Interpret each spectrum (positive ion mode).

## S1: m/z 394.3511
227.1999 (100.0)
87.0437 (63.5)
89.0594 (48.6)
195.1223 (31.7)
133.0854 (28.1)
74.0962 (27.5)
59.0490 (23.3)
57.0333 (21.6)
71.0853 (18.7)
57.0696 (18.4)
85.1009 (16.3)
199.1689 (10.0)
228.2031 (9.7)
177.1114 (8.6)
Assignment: Ion formula probably C21H48NO5+. Confidence 0.84. Elutes at 24.5 min.
Fragment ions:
  57.0333: C3H5O+
  57.0696: C4H9+
  59.0490: C3H7O+
  71.0853: C5H11+
  85.1009: C6H13+
  87.0437: C4H7O2+
  195.1223: C8H19O5+ loss of C13H29N
  199.1689: C12H23O2+ loss of C9H25NO3

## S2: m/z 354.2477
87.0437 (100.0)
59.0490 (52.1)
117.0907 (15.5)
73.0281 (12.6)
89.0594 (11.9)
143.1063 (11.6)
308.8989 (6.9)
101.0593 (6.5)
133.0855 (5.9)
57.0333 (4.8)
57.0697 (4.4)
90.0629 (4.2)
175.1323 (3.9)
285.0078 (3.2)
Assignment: C16H36NO7+; most likely C16H32O7 as [M+NH4]+. No structure assigned. Confidence 0.70. Elutes at 24.5 min.
Fragment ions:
  57.0333: C3H5O+
  57.0697: C4H9+
  59.0490: C3H7O+
  73.0281: C3H5O2+
  87.0437: C4H7O2+
  89.0594: C4H9O2+
  101.0593: C5H9O2+
  117.0907: C6H13O2+
  133.0855: C6H13O3+
  143.1063: C8H15O2+

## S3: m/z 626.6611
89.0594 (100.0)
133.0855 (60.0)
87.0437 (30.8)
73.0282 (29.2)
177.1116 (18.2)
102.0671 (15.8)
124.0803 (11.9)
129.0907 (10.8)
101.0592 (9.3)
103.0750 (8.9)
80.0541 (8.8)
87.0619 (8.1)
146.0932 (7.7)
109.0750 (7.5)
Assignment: Fragments with one fitting formula: 133.0855 C6H13O3+, 129.0907 C7H13O2+, 103.0750 C5H11O2+, 101.0592 C5H9O2+, 89.0594 C4H9O2+, 87.0437 C4H7O2+, 73.0282 C3H5O2+. Possible markers: 133.0855 (polyethylene glycol unit), 89.0594 (polyethylene glycol unit). Elutes at 24.1 min.

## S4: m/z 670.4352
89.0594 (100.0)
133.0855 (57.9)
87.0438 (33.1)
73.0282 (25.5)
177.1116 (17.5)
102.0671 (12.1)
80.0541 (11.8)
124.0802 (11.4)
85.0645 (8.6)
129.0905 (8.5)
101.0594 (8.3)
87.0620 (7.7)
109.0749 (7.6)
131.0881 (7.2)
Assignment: Ranked ion formulas (unconfirmed): C32H64NO13+ (77% of fragment height). Fragments with one fitting formula: 133.0855 C6H13O3+, 129.0905 C7H13O2+, 101.0594 C5H9O2+, 89.0594 C4H9O2+, 87.0438 C4H7O2+, 85.0645 C5H9O+, 73.0282 C3H5O2+. Possible markers: 133.0855 (polyethylene glycol unit), 89.0594 (polyethylene glycol unit). Elutes at 24.6 min.

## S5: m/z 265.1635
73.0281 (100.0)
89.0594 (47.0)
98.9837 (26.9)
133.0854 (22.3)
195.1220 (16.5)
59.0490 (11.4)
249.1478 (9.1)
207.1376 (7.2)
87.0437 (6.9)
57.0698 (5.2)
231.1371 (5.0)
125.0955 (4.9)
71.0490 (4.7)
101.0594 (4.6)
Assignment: C12H25O6+; most likely C12H24O6 as [M+H]+. No structure assigned. Confidence 0.78. Elutes at 24.6 min.
Fragment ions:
  57.0698: C4H9+
  59.0490: C3H7O+
  71.0490: C4H7O+ loss of C8H18O5
  73.0281: C3H5O2+ loss of C9H20O4
  87.0437: C4H7O2+ loss of C8H18O4
  89.0594: C4H9O2+ loss of C8H16O4
  101.0594: C5H9O2+ loss of C7H16O4
  125.0955: C8H13O+ loss of C4H12O5
  133.0854: C6H13O3+ loss of C6H12O3
  195.1220: C8H19O5+ loss of C4H6O

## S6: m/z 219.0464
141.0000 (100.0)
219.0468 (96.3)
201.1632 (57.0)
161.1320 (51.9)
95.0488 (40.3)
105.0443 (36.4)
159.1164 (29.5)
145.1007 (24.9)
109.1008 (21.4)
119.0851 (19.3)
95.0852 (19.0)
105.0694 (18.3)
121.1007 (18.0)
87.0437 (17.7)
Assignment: C12H10O2S, seen as [M+H]+; assigned to Diphenylsulfone, O=S(=O)(c1ccccc1)c1ccccc1. Elutes at 24.1 min.

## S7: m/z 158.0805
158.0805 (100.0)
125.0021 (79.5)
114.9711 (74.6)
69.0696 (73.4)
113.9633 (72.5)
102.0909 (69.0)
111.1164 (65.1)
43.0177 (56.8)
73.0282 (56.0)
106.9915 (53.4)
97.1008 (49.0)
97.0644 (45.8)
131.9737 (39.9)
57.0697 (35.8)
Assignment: Ion formula probably C7H12NO3+. This spectrum alone may not be enough to confirm it. Elutes at 24.0 min.

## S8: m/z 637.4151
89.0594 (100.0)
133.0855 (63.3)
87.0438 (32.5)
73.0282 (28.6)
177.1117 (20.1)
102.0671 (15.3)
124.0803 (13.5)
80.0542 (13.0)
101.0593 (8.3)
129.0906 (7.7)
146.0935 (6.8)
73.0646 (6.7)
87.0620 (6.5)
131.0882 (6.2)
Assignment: Ranked ion formulas (unconfirmed): C33H57N4O8+ (77% of fragment height). Fragments with one fitting formula: 133.0855 C6H13O3+, 129.0906 C7H13O2+, 101.0593 C5H9O2+, 89.0594 C4H9O2+, 87.0438 C4H7O2+, 73.0646 C4H9O+, 73.0282 C3H5O2+. Possible markers: 133.0855 (polyethylene glycol unit), 89.0594 (polyethylene glycol unit). Elutes at 24.4 min.

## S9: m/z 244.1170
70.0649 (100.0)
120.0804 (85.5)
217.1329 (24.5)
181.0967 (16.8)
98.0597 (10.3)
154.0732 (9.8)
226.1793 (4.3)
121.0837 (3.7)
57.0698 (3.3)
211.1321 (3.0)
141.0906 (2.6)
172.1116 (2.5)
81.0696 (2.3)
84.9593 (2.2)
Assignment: C11H18NO5+; most likely C11H17NO5 as [M+H]+. No structure assigned. Likely class: Carboxylic acids and derivatives. Confidence 0.83. Elutes at 24.5 min.
Fragment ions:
  70.0649: C4H8N+ loss of C7H10O5
  98.0597: C5H8NO+ loss of C6H10O4
  120.0804: C8H10N+ loss of C3H8O5

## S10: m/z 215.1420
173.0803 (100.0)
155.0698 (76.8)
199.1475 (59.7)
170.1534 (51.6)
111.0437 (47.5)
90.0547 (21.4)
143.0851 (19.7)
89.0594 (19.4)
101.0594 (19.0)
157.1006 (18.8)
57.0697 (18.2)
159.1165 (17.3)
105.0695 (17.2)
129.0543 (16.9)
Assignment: The ion is C15H19O+. This ion alone may not settle the call. Much of the strong signal is not assigned to this ion. Elutes at 24.6 min.

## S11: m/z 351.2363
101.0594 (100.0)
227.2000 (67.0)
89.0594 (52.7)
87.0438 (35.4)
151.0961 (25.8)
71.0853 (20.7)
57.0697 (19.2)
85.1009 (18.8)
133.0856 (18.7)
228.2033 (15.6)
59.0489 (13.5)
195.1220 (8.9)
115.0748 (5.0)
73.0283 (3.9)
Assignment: C17H35O7+; most likely C17H34O7 as [M+H]+. No structure assigned. Confidence 0.89. Elutes at 24.3 min.
Fragment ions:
  57.0697: C4H9+
  59.0489: C3H7O+
  71.0853: C5H11+
  85.1009: C6H13+
  87.0438: C4H7O2+
  89.0594: C4H9O2+
  101.0594: C5H9O2+
  115.0748: C6H11O2+
  133.0856: C6H13O3+
  151.0961: C6H15O4+
  195.1220: C8H19O5+ loss of C9H16O2
  227.2000: C14H27O2+ loss of C3H8O5

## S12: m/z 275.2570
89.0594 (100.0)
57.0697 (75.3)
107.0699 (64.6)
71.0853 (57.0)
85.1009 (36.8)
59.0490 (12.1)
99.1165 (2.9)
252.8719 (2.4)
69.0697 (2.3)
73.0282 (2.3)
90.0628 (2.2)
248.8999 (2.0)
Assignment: Likely 2-(2-dodecoxyethoxy)ethanol, CCCCCCCCCCCCOCCOCCO or a close isomer (C16H34O3, [M+H]+). Likely class: Organooxygen compounds. Confidence 0.77. Elutes at 24.3 min.
Fragment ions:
  57.0697: C4H9+
  59.0490: C3H7O+
  71.0853: C5H11+
  85.1009: C6H13+ loss of C10H22O3
  107.0699: C4H11O3+ loss of C12H24
Possible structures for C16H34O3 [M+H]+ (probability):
  2-(2-dodecoxyethoxy)ethanol, CCCCCCCCCCCCOCCOCCO, p=77%
  something else, p=23%

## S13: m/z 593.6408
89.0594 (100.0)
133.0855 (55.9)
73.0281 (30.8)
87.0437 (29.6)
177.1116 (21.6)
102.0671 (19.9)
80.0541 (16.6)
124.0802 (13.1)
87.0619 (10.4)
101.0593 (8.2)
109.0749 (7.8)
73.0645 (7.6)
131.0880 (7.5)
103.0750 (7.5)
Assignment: Fragments with one fitting formula: 133.0855 C6H13O3+, 103.0750 C5H11O2+, 101.0593 C5H9O2+, 89.0594 C4H9O2+, 87.0437 C4H7O2+, 73.0645 C4H9O+, 73.0281 C3H5O2+. Possible markers: 133.0855 (polyethylene glycol unit), 89.0594 (polyethylene glycol unit). Elutes at 24.5 min.

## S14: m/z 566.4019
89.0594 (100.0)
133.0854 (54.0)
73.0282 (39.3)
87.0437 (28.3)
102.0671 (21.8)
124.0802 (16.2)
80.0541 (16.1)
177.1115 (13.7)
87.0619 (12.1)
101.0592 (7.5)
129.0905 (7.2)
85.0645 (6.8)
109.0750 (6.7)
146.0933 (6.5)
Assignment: Ranked ion formulas (unconfirmed): C32H56NO7+ (75% of fragment height). Fragments with one fitting formula: 133.0854 C6H13O3+, 129.0905 C7H13O2+, 101.0592 C5H9O2+, 89.0594 C4H9O2+, 87.0437 C4H7O2+, 85.0645 C5H9O+, 73.0282 C3H5O2+. Possible markers: 133.0854 (polyethylene glycol unit), 89.0594 (polyethylene glycol unit). Elutes at 24.2 min.

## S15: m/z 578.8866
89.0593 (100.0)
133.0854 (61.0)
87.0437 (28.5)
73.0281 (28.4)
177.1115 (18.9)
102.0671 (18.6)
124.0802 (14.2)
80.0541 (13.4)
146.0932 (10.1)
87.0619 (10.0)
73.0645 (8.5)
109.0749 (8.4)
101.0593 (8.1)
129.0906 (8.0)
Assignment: Fragments with one fitting formula: 133.0854 C6H13O3+, 129.0906 C7H13O2+, 101.0593 C5H9O2+, 89.0593 C4H9O2+, 87.0437 C4H7O2+, 73.0645 C4H9O+, 73.0281 C3H5O2+. Possible markers: 133.0854 (polyethylene glycol unit), 89.0593 (polyethylene glycol unit). Elutes at 24.1 min.

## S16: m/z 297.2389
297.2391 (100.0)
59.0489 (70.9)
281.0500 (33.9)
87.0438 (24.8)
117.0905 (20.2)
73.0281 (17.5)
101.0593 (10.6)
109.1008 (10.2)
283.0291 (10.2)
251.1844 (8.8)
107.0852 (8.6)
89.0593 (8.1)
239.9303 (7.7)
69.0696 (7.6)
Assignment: C16H34NaO3+; most likely C16H34O3 as [M+Na]+. No structure assigned. Likely class: Organooxygen compounds. This ion alone may not settle the call. Confidence 0.89. Elutes at 24.0 min.
Fragment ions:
  59.0489: C3H7O+
  69.0696: C5H9+
  73.0281: C3H5O2+
  87.0438: C4H7O2+
  101.0593: C5H9O2+ loss of C11H25NaO
  107.0852: C8H11+ loss of C8H23NaO3
  109.1008: C8H13+ loss of C8H21NaO3
  117.0905: C6H13O2+ loss of C10H21NaO
  297.2391: C16H34NaO3+ precursor

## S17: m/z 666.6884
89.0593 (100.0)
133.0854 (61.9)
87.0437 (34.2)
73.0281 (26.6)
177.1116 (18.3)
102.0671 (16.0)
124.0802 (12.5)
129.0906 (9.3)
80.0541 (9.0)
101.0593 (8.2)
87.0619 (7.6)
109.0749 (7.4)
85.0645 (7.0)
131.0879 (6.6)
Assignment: Fragments with one fitting formula: 133.0854 C6H13O3+, 129.0906 C7H13O2+, 101.0593 C5H9O2+, 89.0593 C4H9O2+, 87.0437 C4H7O2+, 85.0645 C5H9O+, 73.0281 C3H5O2+. Possible markers: 133.0854 (polyethylene glycol unit), 89.0593 (polyethylene glycol unit). Elutes at 24.6 min.

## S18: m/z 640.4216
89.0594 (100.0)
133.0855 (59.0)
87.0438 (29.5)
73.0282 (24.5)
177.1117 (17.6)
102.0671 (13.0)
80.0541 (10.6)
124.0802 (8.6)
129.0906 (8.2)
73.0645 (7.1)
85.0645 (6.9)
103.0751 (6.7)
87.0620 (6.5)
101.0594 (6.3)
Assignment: Ranked ion formulas (unconfirmed): C35H62NO7S+ (84% of fragment height). Fragments with one fitting formula: 133.0855 C6H13O3+, 129.0906 C7H13O2+, 103.0751 C5H11O2+, 101.0594 C5H9O2+, 89.0594 C4H9O2+, 87.0438 C4H7O2+, 85.0645 C5H9O+, 73.0645 C4H9O+, 73.0282 C3H5O2+. Possible markers: 133.0855 (polyethylene glycol unit), 89.0594 (polyethylene glycol unit). Elutes at 24.3 min.

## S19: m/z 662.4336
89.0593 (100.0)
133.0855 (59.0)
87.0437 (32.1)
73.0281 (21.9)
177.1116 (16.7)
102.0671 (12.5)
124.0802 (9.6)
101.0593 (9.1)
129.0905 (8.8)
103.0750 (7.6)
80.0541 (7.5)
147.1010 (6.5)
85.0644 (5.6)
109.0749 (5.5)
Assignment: Fragments with one fitting formula: 147.1010 C7H15O3+, 133.0855 C6H13O3+, 129.0905 C7H13O2+, 103.0750 C5H11O2+, 101.0593 C5H9O2+, 89.0593 C4H9O2+, 87.0437 C4H7O2+, 85.0644 C5H9O+, 73.0281 C3H5O2+. Possible markers: 133.0855 (polyethylene glycol unit), 89.0593 (polyethylene glycol unit). Elutes at 24.2 min.

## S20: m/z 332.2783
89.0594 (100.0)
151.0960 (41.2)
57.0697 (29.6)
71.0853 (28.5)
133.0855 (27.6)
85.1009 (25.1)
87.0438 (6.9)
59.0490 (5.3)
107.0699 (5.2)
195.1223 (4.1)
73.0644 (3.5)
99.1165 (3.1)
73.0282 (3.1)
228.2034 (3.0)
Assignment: Ion formula probably C18H38NO4+. This ion alone may not settle the call. Confidence 0.90. Elutes at 24.0 min.
Fragment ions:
  57.0697: C4H9+
  59.0490: C3H7O+
  71.0853: C5H11+
  85.1009: C6H13+
  87.0438: C4H7O2+
  107.0699: C4H11O3+
  151.0960: C6H15O4+ loss of C12H23N

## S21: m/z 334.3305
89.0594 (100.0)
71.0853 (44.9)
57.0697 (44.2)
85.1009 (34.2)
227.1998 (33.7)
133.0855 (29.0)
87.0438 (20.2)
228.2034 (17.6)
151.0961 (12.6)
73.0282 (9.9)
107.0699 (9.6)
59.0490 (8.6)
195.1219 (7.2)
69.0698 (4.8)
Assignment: C19H44NO3+; most likely C19H40O3 as [M+NH4]+. No structure assigned. Confidence 0.80. Elutes at 24.3 min.
Fragment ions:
  57.0697: C4H9+
  59.0490: C3H7O+
  69.0698: C5H9+
  71.0853: C5H11+
  73.0282: C3H5O2+
  85.1009: C6H13+
  87.0438: C4H7O2+
  107.0699: C4H11O3+
Possible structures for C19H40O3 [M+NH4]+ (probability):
  2-(2-pentadecoxyethoxy)ethanol, CCCCCCCCCCCCCCCOCCOCCO, p=46%
  something else, p=54%

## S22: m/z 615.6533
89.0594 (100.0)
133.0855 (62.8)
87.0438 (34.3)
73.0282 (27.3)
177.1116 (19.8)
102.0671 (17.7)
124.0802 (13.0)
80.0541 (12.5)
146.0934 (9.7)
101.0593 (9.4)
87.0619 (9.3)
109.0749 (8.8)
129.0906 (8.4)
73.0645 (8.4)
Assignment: Fragments with one fitting formula: 133.0855 C6H13O3+, 129.0906 C7H13O2+, 101.0593 C5H9O2+, 89.0594 C4H9O2+, 87.0438 C4H7O2+, 73.0645 C4H9O+, 73.0282 C3H5O2+. Possible markers: 133.0855 (polyethylene glycol unit), 89.0594 (polyethylene glycol unit). Elutes at 24.3 min.

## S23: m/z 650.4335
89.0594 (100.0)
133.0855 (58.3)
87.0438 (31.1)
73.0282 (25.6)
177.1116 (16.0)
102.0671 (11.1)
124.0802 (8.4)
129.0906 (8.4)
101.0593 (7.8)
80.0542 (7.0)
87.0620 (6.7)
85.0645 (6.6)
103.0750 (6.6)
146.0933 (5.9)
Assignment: Ranked ion formulas (unconfirmed): C35H60N3O8+ (79% of fragment height). Fragments with one fitting formula: 133.0855 C6H13O3+, 129.0906 C7H13O2+, 103.0750 C5H11O2+, 101.0593 C5H9O2+, 89.0594 C4H9O2+, 87.0438 C4H7O2+, 85.0645 C5H9O+, 73.0282 C3H5O2+. Possible markers: 133.0855 (polyethylene glycol unit), 89.0594 (polyethylene glycol unit). Elutes at 24.4 min.

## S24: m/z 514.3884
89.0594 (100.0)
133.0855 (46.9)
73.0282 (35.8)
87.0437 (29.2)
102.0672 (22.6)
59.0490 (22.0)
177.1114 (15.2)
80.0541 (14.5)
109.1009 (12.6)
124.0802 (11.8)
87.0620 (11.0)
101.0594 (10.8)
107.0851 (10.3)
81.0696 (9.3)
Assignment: Fragments with one fitting formula: 133.0855 C6H13O3+, 109.1009 C8H13+, 107.0851 C8H11+, 101.0594 C5H9O2+, 89.0594 C4H9O2+, 87.0437 C4H7O2+, 81.0696 C6H9+, 73.0282 C3H5O2+, 59.0490 C3H7O+. Possible markers: 133.0855 (polyethylene glycol unit), 89.0594 (polyethylene glycol unit). Elutes at 24.3 min.

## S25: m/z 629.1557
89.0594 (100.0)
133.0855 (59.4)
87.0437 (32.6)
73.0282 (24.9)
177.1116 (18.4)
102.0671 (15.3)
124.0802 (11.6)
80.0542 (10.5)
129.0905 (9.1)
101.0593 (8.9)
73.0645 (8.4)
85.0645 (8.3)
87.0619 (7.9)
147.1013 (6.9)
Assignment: Fragments with one fitting formula: 147.1013 C7H15O3+, 133.0855 C6H13O3+, 129.0905 C7H13O2+, 101.0593 C5H9O2+, 89.0594 C4H9O2+, 87.0437 C4H7O2+, 85.0645 C5H9O+, 73.0645 C4H9O+, 73.0282 C3H5O2+. Possible markers: 133.0855 (polyethylene glycol unit), 89.0594 (polyethylene glycol unit). Elutes at 24.4 min.

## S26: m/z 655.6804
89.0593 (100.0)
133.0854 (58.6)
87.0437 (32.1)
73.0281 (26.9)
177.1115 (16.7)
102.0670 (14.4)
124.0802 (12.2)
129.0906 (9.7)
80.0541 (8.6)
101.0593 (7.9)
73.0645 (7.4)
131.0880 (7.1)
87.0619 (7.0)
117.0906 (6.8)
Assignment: Fragments with one fitting formula: 133.0854 C6H13O3+, 129.0906 C7H13O2+, 117.0906 C6H13O2+, 101.0593 C5H9O2+, 89.0593 C4H9O2+, 87.0437 C4H7O2+, 73.0645 C4H9O+, 73.0281 C3H5O2+. Possible markers: 133.0854 (polyethylene glycol unit), 89.0593 (polyethylene glycol unit). Elutes at 24.5 min.

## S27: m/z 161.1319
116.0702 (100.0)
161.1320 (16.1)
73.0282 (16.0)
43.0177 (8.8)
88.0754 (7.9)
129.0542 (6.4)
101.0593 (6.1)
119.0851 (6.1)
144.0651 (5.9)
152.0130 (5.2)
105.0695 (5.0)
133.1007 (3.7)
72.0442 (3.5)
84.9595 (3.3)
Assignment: Ion formula probably C12H17+. This spectrum alone may not be enough to confirm it. Much of the strong signal is not assigned to this ion. Elutes at 24.7 min.

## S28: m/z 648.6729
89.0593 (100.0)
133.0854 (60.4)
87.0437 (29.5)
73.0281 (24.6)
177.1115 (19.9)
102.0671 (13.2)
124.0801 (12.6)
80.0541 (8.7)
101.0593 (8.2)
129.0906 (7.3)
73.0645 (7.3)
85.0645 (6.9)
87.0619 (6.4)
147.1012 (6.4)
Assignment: Fragments with one fitting formula: 147.1012 C7H15O3+, 133.0854 C6H13O3+, 129.0906 C7H13O2+, 101.0593 C5H9O2+, 89.0593 C4H9O2+, 87.0437 C4H7O2+, 85.0645 C5H9O+, 73.0645 C4H9O+, 73.0281 C3H5O2+. Possible markers: 133.0854 (polyethylene glycol unit), 89.0593 (polyethylene glycol unit). Elutes at 24.6 min.

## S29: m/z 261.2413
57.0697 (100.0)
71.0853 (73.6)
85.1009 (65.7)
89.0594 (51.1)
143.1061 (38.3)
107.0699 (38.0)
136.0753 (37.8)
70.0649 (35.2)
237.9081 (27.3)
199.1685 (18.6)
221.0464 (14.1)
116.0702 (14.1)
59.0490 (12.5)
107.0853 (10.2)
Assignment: Fragments with one fitting formula: 107.0699 C4H11O3+, 89.0594 C4H9O2+, 85.1009 C6H13+, 71.0853 C5H11+, 59.0490 C3H7O+, 57.0697 C4H9+. Possible markers: 89.0594 (polyethylene glycol unit). Elutes at 24.3 min.

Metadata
Species: Archangium primigenium
Acquired on: Orbitrap Fusion
This injection: method: Orbitrap Fusion
Dataset: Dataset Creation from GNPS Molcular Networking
